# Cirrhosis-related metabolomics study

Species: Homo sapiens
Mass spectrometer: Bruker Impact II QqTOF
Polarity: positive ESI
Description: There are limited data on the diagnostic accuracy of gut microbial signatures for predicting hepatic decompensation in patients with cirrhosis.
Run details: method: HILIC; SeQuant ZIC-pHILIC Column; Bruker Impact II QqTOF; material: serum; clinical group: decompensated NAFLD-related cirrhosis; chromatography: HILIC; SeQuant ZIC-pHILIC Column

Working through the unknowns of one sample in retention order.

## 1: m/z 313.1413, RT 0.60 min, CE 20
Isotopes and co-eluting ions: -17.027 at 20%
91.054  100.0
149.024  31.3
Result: Benzyl butyl phthalate, CCCCOC(=O)c1ccccc1C(=O)OCc1ccccc1 or a close isomer (C19H20O4, [M+H]+). Likely class: Benzene and substituted derivatives. Confidence 0.96.
Fragment ions: m/z 91.054 C7H7+; m/z 149.024 C8H5O3+
Chance of each structure for C19H20O4 [M+H]+: Benzyl butyl phthalate, CCCCOC(=O)c1ccccc1C(=O)OCc1ccccc1, p=0.47; not listed, p=0.53

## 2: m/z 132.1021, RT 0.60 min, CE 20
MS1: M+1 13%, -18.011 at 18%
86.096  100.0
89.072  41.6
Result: Likely formula C6H13NO2 ([M+H]+, ion C6H14NO2+). Likely class: Carboxylic acids and derivatives. Confidence 0.99.
Fragment ions: m/z 86.096 C5H12N+
Chance of each structure for C6H13NO2 [M+H]+: Leucine, CC(C)CC(N)C(=O)O, p=0.14; Isoleucine, CCC(C)C(N)C(=O)O, p=0.08; not listed, p=0.78

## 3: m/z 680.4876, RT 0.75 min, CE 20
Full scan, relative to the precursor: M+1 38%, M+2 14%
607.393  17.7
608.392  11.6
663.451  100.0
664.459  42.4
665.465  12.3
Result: [M+NH4]+ of C42H63O4P; a weak lead is Tris(2,4-di-tert-butylphenyl)phosphate, CC(C)(C)c1ccc(OP(=O)(Oc2ccc(C(C)(C)C)cc2C(C)(C)C)Oc2ccc(C(C)(C)C)cc2C(C)(C)C)c(C(C)(C)C)c1 or something close to it. Confidence 0.67.
Fragment ions: m/z 607.393 C38H56O4P+; m/z 608.392 C37H55NO4P+; m/z 663.451 C42H64O4P+
Chance of each structure for C42H63O4P [M+NH4]+: Tris(2,4-di-tert-butylphenyl)phosphate, CC(C)(C)c1ccc(OP(=O)(Oc2ccc(C(C)(C)C)cc2C(C)(C)C)Oc2ccc(C(C)(C)C)cc2C(C)(C)C)c(C(C)(C)C)c1, p=0.33; not listed, p=0.67

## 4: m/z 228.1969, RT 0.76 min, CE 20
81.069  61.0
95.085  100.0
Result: Composition C13H26NO2+; not identified further. This scan alone may not settle the call. Confidence 0.98.
Fragment ions: m/z 81.069 C6H9+; m/z 95.085 C7H11+

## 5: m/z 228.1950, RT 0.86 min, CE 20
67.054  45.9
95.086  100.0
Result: Composition C13H26NO2+; not identified further. Confidence 1.00.
Fragment ions: m/z 67.054 C5H7+; m/z 95.086 C7H11+

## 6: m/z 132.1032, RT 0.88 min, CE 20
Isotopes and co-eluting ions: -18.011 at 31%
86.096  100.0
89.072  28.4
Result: Likely formula C6H13NO2 ([M+H]+, ion C6H14NO2+). Likely class: Carboxylic acids and derivatives. Confidence 0.99.
Fragment ions: m/z 86.096 C5H12N+
Chance of each structure for C6H13NO2 [M+H]+: Leucine, CC(C)CC(N)C(=O)O, p=0.14; Isoleucine, CCC(C)C(N)C(=O)O, p=0.08; not listed, p=0.78

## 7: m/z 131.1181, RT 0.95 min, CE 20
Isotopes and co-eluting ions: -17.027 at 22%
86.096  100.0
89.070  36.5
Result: Likely formula C6H14N2O ([M+H]+, ion C6H15N2O+). This scan alone may not settle the call. Confidence 0.83.
Fragment ions: m/z 86.096 C5H12N+; m/z 89.070 C3H9N2O+

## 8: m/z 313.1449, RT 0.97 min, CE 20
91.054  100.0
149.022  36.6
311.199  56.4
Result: [M+H]+ of C19H20O4; probably Benzyl butyl phthalate, CCCCOC(=O)c1ccccc1C(=O)OCc1ccccc1 or a near isomer. Likely class: Benzene and substituted derivatives. Confidence 0.84.
Fragment ions: m/z 91.054 C7H7+; m/z 149.022 C8H5O3+
Chance of each structure for C19H20O4 [M+H]+: Benzyl butyl phthalate, CCCCOC(=O)c1ccccc1C(=O)OCc1ccccc1, p=0.45; not listed, p=0.55

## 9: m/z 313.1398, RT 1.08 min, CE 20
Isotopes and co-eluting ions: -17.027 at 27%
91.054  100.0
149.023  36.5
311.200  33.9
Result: [M+H]+ of C19H20O4; probably Benzyl butyl phthalate, CCCCOC(=O)c1ccccc1C(=O)OCc1ccccc1 or a near isomer. Likely class: Benzene and substituted derivatives. This scan alone may not settle the call. Confidence 0.80.
Fragment ions: m/z 91.054 C7H7+; m/z 149.023 C8H5O3+
Chance of each structure for C19H20O4 [M+H]+: Benzyl butyl phthalate, CCCCOC(=O)c1ccccc1C(=O)OCc1ccccc1, p=0.80; not listed, p=0.20

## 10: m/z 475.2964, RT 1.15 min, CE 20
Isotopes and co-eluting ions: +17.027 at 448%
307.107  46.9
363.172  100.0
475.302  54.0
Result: Likely formula C28H43O4P ([M+H]+, ion C28H44O4P+). Confidence 0.95.
Fragment ions: m/z 307.107 C16H20O4P+; m/z 363.172 C20H28O4P+; m/z 475.302 C28H44O4P+ precursor
Chance of each structure for C28H43O4P [M+H]+: bis(2,4-ditert-butylphenyl) hydrogen phosphate, CC(C)(C)c1ccc(OP(=O)(O)Oc2ccc(C(C)(C)C)cc2C(C)(C)C)c(C(C)(C)C)c1, p=0.26; CC(C)(C)CC(C)(C)c1ccc(OP(=O)(O)Oc2ccc(C(C)(C)CC(C)(C)C)cc2)cc1, p=0.16; bis(4-tert-butylphenyl) 2-ethylhexyl phosphate, CCCCC(CC)COP(=O)(Oc1ccc(C(C)(C)C)cc1)Oc1ccc(C(C)(C)C)cc1, p=0.04; not listed, p=0.54

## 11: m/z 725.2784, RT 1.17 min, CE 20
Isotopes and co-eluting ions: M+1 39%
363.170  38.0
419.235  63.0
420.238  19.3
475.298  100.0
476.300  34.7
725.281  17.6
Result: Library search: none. Formula candidates: C33H45N2O16+, score 0.16.

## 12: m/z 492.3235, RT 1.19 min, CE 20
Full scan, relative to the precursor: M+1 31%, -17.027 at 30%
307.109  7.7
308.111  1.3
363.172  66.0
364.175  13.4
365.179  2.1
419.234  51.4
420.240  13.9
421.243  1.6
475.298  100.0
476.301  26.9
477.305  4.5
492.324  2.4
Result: [M+NH4]+ of C28H43O4P, probably bis(2,4-ditert-butylphenyl) hydrogen phosphate, CC(C)(C)c1ccc(OP(=O)(O)Oc2ccc(C(C)(C)C)cc2C(C)(C)C)c(C(C)(C)C)c1. Likely class: Organic phosphoric acids and derivatives. Confidence 0.71.
Fragment ions: m/z 307.109 C16H20O4P+; m/z 363.172 C20H28O4P+; m/z 419.234 C24H36O4P+; m/z 475.298 C28H44O4P+; m/z 492.324 C28H47NO4P+ precursor
Chance of each structure for C28H43O4P [M+NH4]+: bis(2,4-ditert-butylphenyl) hydrogen phosphate, CC(C)(C)c1ccc(OP(=O)(O)Oc2ccc(C(C)(C)C)cc2C(C)(C)C)c(C(C)(C)C)c1, p=0.71; not listed, p=0.29

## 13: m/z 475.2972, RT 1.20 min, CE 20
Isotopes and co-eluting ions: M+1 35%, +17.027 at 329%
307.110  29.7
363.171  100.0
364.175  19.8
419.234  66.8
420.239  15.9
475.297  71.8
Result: Tentatively bis(2,4-ditert-butylphenyl) hydrogen phosphate, CC(C)(C)c1ccc(OP(=O)(O)Oc2ccc(C(C)(C)C)cc2C(C)(C)C)c(C(C)(C)C)c1 (C28H43O4P, [M+H]+). Likely class: Organic phosphoric acids and derivatives. Confidence 0.56.
Fragment ions: m/z 307.110 C16H20O4P+; m/z 363.171 C20H28O4P+; m/z 419.234 C24H36O4P+; m/z 475.297 C28H44O4P+ precursor
Chance of each structure for C28H43O4P [M+H]+: bis(2,4-ditert-butylphenyl) hydrogen phosphate, CC(C)(C)c1ccc(OP(=O)(O)Oc2ccc(C(C)(C)C)cc2C(C)(C)C)c(C(C)(C)C)c1, p=0.56; not listed, p=0.44

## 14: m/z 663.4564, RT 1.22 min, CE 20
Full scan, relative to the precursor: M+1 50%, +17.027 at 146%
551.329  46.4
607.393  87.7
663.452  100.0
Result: [M+H]+ of C42H63O4P; probably Tris(2,4-di-tert-butylphenyl)phosphate, CC(C)(C)c1ccc(OP(=O)(Oc2ccc(C(C)(C)C)cc2C(C)(C)C)Oc2ccc(C(C)(C)C)cc2C(C)(C)C)c(C(C)(C)C)c1 or a near isomer. Likely class: Organic phosphoric acids and derivatives. Confidence 0.72.
Fragment ions: m/z 551.329 C34H48O4P+; m/z 607.393 C38H56O4P+; m/z 663.452 C42H64O4P+ precursor
Chance of each structure for C42H63O4P [M+H]+: Tris(2,4-di-tert-butylphenyl)phosphate, CC(C)(C)c1ccc(OP(=O)(Oc2ccc(C(C)(C)C)cc2C(C)(C)C)Oc2ccc(C(C)(C)C)cc2C(C)(C)C)c(C(C)(C)C)c1, p=0.13; not listed, p=0.87

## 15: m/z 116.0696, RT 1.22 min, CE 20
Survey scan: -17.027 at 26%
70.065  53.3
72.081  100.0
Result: Likely formula C5H9NO2 ([M+H]+, ion C5H10NO2+). Confidence 0.95.
Fragment ions: m/z 70.065 C4H8N+; m/z 72.081 C4H10N+
Chance of each structure for C5H9NO2 [M+H]+: Proline, O=C(O)C1CCCN1, p=0.14; 3,5-dimethyl-1,3-oxazolidin-2-one, CC1CN(C)C(=O)O1, p=0.05; not listed, p=0.81

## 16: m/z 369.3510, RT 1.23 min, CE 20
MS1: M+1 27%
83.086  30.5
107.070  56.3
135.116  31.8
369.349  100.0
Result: Tentative composition C27H45+. Likely class: Steroids and steroid derivatives. This scan alone may not settle the call. Confidence 0.88.
Fragment ions: m/z 83.086 C6H11+; m/z 135.116 C10H15+; m/z 369.349 C27H45+ precursor

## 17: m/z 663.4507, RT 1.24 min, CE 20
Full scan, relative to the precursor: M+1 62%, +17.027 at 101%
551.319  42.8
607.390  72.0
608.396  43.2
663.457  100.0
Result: [M+H]+ of C42H63O4P; a weak lead is Tris(2,4-di-tert-butylphenyl)phosphate, CC(C)(C)c1ccc(OP(=O)(Oc2ccc(C(C)(C)C)cc2C(C)(C)C)Oc2ccc(C(C)(C)C)cc2C(C)(C)C)c(C(C)(C)C)c1 or something close to it. Confidence 0.66.
Fragment ions: m/z 607.390 C38H56O4P+; m/z 663.457 C42H64O4P+ precursor
Chance of each structure for C42H63O4P [M+H]+: Tris(2,4-di-tert-butylphenyl)phosphate, CC(C)(C)c1ccc(OP(=O)(Oc2ccc(C(C)(C)C)cc2C(C)(C)C)Oc2ccc(C(C)(C)C)cc2C(C)(C)C)c(C(C)(C)C)c1, p=0.18; tris(3,5-ditert-butylphenyl) phosphate, CC(C)(C)c1cc(OP(=O)(Oc2cc(C(C)(C)C)cc(C(C)(C)C)c2)Oc2cc(C(C)(C)C)cc(C(C)(C)C)c2)cc(C(C)(C)C)c1, p=0.09; tris(3,4-ditert-butylphenyl) phosphate, CC(C)(C)c1ccc(OP(=O)(Oc2ccc(C(C)(C)C)c(C(C)(C)C)c2)Oc2ccc(C(C)(C)C)c(C(C)(C)C)c2)cc1C(C)(C)C, p=0.05; tris(2,5-ditert-butylphenyl) phosphate, CC(C)(C)c1ccc(C(C)(C)C)c(OP(=O)(Oc2cc(C(C)(C)C)ccc2C(C)(C)C)Oc2cc(C(C)(C)C)ccc2C(C)(C)C)c1, p=0.05; tris(2,3-ditert-butylphenyl) phosphate, CC(C)(C)c1cccc(OP(=O)(Oc2cccc(C(C)(C)C)c2C(C)(C)C)Oc2cccc(C(C)(C)C)c2C(C)(C)C)c1C(C)(C)C, p=0.05; not listed, p=0.58

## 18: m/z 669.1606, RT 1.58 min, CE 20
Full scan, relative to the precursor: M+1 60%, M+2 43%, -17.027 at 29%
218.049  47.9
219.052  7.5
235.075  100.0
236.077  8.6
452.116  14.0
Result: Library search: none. Formula candidates: C29H34O16P+, score 0.33.

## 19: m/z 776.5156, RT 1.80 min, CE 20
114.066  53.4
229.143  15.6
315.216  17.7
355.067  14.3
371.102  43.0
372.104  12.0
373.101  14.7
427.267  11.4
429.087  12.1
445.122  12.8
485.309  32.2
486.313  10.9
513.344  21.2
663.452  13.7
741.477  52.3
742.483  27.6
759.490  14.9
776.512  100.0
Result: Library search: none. No formula scored well. Precursor loses NH3 to 759.490, H2O + NH3 to 741.477.

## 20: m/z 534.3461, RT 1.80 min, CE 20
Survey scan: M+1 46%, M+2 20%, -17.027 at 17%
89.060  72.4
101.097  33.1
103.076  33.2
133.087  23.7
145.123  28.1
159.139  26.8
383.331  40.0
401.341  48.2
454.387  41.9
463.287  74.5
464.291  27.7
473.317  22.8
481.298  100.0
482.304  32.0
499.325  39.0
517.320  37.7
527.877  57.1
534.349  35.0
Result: Composition C27H52NO7S+; not identified further. Likely class: Steroids and steroid derivatives. This scan alone may not settle the call. Confidence 0.97.
Fragment ions: m/z 101.097 C6H13O+; m/z 103.076 C5H11O2+; m/z 145.123 C8H17O2+; m/z 159.139 C9H19O2+; m/z 383.331 C24H47OS+; m/z 401.341 C24H49O2S+; m/z 454.387 C27H52NO4+; m/z 463.287 C27H43O4S+; m/z 481.298 C27H45O5S+; m/z 517.320 C27H49O7S+; m/z 534.349 C27H52NO7S+ precursor

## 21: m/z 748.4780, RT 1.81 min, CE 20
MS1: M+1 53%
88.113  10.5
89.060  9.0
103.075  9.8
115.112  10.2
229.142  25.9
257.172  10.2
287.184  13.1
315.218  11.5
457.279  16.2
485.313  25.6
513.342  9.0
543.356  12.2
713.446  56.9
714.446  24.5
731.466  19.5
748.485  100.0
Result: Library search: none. Formula candidates: C38H70NO13+, score 0.08. Precursor loses H2O + NH3 to 713.446. Small ions: 89.060 C4H9O2+, 88.113 C5H14N+.

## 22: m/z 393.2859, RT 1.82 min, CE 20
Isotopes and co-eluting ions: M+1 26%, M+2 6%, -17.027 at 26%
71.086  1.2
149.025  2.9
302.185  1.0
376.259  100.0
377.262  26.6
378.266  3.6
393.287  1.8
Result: Tentatively CC(C)(C)C(=O)Nc1cc(NC(=O)C(C)(C)C)cc(NC(=O)C(C)(C)C)c1 (C21H33N3O3, [M+NH4]+). Likely class: Benzene and substituted derivatives. Confidence 0.64.
Fragment ions: m/z 376.259 C21H34N3O3+; m/z 393.287 C21H37N4O3+ precursor
Chance of each structure for C21H33N3O3 [M+NH4]+: CC(C)(C)C(=O)Nc1cc(NC(=O)C(C)(C)C)cc(NC(=O)C(C)(C)C)c1, p=0.64; N-[3,5-bis(2-methylbutanoylamino)phenyl]-2-methylbutanamide, CCC(C)C(=O)Nc1cc(NC(=O)C(C)CC)cc(NC(=O)C(C)CC)c1, p=0.05; not listed, p=0.31

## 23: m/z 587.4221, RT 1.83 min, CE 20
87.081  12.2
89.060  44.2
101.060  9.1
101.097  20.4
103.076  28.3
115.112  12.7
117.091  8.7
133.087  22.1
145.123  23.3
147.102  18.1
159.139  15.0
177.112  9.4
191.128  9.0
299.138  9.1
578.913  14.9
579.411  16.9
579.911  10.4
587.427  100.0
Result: Likely multiply charged ion. Another ion of the same compound would help confirm this. Confidence 0.90.

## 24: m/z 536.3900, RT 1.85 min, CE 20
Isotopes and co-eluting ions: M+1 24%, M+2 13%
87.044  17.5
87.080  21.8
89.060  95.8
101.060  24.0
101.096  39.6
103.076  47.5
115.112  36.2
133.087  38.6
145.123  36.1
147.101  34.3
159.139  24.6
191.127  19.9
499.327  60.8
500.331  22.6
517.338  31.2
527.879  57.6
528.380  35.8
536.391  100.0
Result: Likely multiply charged ion. Another ion of the same compound would help confirm this. Confidence 0.90.

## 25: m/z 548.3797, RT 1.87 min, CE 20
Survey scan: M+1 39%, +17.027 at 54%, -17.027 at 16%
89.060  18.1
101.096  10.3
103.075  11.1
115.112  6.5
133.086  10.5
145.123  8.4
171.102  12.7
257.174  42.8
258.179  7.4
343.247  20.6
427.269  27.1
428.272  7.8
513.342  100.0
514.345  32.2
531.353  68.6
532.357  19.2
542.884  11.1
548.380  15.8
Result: Tentative composition C28H54NO9+. Confidence 0.68.
Fragment ions: m/z 89.060 C4H9O2+; m/z 101.096 C6H13O+; m/z 103.075 C5H11O2+; m/z 115.112 C7H15O+; m/z 133.086 C6H13O3+; m/z 145.123 C8H17O2+; m/z 171.102 C9H15O3+; m/z 257.174 C14H25O4+; m/z 343.247 C19H35O5+; m/z 513.342 C28H49O8+; m/z 531.353 C28H51O9+; m/z 548.380 C28H54NO9+ precursor
